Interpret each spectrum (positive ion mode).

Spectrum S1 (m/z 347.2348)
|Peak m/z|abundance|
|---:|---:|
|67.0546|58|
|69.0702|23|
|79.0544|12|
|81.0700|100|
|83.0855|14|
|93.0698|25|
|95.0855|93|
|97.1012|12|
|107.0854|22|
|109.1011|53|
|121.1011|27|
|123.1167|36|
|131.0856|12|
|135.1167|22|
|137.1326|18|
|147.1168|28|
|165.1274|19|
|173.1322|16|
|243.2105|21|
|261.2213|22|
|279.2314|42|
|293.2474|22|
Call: By mass alone: 165.1274 C11H17O+, 109.1011 C8H13+, 107.0854 C8H11+, 95.0855 C7H11+, 93.0698 C7H9+, 81.0700 C6H9+, 69.0702 C5H9+, 67.0546 C5H7+. RT 459 s.

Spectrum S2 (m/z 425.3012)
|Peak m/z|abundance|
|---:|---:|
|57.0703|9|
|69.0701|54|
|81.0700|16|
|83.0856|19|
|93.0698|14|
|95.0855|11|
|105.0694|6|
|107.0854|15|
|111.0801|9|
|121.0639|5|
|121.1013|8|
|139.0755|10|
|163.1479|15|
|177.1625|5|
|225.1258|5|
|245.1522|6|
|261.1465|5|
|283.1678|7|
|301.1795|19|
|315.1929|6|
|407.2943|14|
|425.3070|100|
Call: By mass alone: 163.1479 C12H19+, 139.0755 C8H11O2+, 107.0854 C8H11+, 95.0855 C7H11+, 93.0698 C7H9+, 83.0856 C6H11+, 81.0700 C6H9+, 69.0701 C5H9+. RT 462 s.

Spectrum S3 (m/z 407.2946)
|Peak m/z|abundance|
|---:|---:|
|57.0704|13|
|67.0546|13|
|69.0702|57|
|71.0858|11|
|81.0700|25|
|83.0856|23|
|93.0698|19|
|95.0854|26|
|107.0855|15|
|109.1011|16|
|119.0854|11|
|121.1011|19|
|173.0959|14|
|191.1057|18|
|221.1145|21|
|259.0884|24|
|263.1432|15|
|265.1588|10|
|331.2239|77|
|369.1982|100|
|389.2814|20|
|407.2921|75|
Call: Ion formula probably C28H39O2+. This ion alone may not settle the call. RT 465 s.

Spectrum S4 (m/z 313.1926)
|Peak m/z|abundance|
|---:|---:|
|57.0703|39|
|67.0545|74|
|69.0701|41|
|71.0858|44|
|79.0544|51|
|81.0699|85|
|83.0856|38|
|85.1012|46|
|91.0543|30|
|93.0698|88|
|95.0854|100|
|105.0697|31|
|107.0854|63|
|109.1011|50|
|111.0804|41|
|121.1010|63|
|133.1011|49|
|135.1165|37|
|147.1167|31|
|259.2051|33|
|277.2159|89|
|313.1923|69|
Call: Mass differences fit HCl to 277.2159. By mass alone: 109.1011 C8H13+, 107.0854 C8H11+, 95.0854 C7H11+, 93.0698 C7H9+, 85.1012 C6H13+, 81.0699 C6H9+, 79.0544 C6H7+, 67.0545 C5H7+. RT 465 s.

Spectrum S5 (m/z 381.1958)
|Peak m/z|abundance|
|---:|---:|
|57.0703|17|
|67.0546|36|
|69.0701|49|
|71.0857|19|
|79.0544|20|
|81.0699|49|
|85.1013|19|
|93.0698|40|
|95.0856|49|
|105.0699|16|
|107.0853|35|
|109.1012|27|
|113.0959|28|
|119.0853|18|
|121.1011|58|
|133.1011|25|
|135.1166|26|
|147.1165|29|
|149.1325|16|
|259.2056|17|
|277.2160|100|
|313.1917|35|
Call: By mass alone: 113.0959 C7H13O+, 109.1012 C8H13+, 107.0853 C8H11+, 95.0856 C7H11+, 93.0698 C7H9+, 81.0699 C6H9+, 69.0701 C5H9+, 67.0546 C5H7+. RT 467 s.

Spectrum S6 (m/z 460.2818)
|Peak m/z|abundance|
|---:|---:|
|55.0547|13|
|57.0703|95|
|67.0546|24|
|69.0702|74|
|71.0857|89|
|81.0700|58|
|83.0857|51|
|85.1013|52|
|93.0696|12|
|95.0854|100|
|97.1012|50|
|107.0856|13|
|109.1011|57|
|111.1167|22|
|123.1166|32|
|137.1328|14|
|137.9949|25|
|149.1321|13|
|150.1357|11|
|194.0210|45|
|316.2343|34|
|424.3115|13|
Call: By mass alone: 109.1011 C8H13+, 95.0854 C7H11+, 85.1013 C6H13+, 83.0857 C6H11+, 81.0700 C6H9+, 71.0857 C5H11+, 69.0702 C5H9+, 57.0703 C4H9+. Formula candidates: C23H43NO6P+, score 0.57. Top candidate: [M+H]+ of C23H42NO6P. RT 469 s.

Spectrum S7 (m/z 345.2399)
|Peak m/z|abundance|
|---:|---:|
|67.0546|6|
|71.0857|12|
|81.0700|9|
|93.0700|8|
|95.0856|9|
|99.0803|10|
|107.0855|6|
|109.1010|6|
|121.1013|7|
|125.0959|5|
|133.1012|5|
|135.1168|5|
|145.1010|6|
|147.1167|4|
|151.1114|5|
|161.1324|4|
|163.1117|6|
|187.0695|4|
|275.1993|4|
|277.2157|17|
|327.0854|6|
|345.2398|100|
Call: Ion formula probably C20H34NaO3+. RT 471 s.

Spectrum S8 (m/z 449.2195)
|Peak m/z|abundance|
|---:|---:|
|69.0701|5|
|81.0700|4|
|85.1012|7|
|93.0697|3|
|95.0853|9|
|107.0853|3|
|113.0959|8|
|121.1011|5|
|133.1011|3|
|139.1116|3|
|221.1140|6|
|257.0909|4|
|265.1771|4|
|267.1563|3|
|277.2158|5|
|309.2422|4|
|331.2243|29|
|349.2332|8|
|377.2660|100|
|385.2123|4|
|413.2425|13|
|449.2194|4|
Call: Mass differences fit HCl to 413.2425. By mass alone: 113.0959 C7H13O+, 95.0853 C7H11+, 85.1012 C6H13+. RT 472 s.

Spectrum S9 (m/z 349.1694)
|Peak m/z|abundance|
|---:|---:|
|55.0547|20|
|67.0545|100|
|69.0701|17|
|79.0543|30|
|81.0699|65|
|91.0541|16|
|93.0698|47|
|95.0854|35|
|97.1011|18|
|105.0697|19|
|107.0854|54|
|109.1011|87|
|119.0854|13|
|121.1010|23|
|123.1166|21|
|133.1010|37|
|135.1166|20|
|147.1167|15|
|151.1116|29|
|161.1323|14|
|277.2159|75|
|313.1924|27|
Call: Mass differences fit HCl to 313.1924. By mass alone: 151.1116 C10H15O+, 109.1011 C8H13+, 107.0854 C8H11+, 95.0854 C7H11+, 93.0698 C7H9+, 81.0699 C6H9+, 79.0543 C6H7+, 67.0545 C5H7+. RT 474 s.

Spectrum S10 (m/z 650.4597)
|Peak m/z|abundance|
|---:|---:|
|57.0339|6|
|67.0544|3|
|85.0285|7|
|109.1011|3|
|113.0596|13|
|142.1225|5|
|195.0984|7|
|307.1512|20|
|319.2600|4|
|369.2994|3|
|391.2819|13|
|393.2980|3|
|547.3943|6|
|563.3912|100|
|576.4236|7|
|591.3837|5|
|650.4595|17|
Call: By mass alone: 113.0596 C6H9O2+, 85.0285 C4H5O2+, 57.0339 C3H5O+. RT 480 s.

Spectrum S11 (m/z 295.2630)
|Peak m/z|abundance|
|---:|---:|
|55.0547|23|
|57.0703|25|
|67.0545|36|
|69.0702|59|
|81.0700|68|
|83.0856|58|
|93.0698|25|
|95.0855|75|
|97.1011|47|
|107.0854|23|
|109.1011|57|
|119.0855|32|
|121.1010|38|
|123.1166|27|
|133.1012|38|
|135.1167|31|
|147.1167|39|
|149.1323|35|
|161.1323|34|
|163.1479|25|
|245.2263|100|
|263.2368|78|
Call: Mass differences fit CH4O to 263.2368. Tentatively the lipid FA 18:1;O methyl ester (C19H36O3, [M+H-H2O]+). RT 480 s.

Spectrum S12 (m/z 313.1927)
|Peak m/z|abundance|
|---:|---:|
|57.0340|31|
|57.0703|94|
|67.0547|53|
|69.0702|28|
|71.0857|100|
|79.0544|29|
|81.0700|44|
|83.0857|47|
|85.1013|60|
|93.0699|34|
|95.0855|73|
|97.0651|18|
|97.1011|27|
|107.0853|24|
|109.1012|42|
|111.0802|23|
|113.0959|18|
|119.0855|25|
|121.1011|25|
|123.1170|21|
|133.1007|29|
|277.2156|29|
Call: Mass differences fit HCl to 277.2156. By mass alone: 109.1012 C8H13+, 95.0855 C7H11+, 85.1013 C6H13+, 83.0857 C6H11+, 81.0700 C6H9+, 71.0857 C5H11+, 67.0547 C5H7+, 57.0703 C4H9+. Formula candidates: C17H30O3P+, score 0.13. RT 488 s.

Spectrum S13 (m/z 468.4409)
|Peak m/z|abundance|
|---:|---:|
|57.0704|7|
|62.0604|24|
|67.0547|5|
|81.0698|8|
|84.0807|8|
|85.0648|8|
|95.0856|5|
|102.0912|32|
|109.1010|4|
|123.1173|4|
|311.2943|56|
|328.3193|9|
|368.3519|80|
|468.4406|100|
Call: Likely CCCCCCCCCCCCCCCCCC(=O)OCCN1C(C)(C)CC(O)CC1(C)C or a close isomer (C29H57NO3, [M+H]+). RT 493 s.
Ranked candidates for C29H57NO3 [M+H]+: CCCCCCCCCCCCCCCCCC(=O)OCCN1C(C)(C)CC(O)CC1(C)C: 0.72; not listed: 0.28

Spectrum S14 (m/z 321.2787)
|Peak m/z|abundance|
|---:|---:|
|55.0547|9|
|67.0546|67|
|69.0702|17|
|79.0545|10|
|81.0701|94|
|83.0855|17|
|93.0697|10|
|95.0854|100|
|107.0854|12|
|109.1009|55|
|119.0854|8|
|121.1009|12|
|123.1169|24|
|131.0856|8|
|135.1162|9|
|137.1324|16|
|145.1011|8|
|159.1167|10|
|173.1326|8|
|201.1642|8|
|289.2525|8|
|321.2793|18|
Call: Tentatively the lipid FA 20:2;O methyl ester (C21H38O3, [M+H-H2O]+). RT 495 s.

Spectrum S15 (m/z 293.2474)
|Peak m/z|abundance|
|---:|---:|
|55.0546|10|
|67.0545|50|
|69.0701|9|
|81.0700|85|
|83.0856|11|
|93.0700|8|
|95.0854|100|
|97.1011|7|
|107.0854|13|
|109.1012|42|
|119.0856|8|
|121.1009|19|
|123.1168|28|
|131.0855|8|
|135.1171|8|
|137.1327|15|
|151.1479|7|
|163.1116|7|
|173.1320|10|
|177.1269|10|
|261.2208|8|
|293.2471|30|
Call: Tentatively the lipid FA 18:3 methyl ester (C19H32O2, [M+H]+). RT 496 s.

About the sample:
Source given for the study: environmental samples
Instrument: Q Exactive
Method: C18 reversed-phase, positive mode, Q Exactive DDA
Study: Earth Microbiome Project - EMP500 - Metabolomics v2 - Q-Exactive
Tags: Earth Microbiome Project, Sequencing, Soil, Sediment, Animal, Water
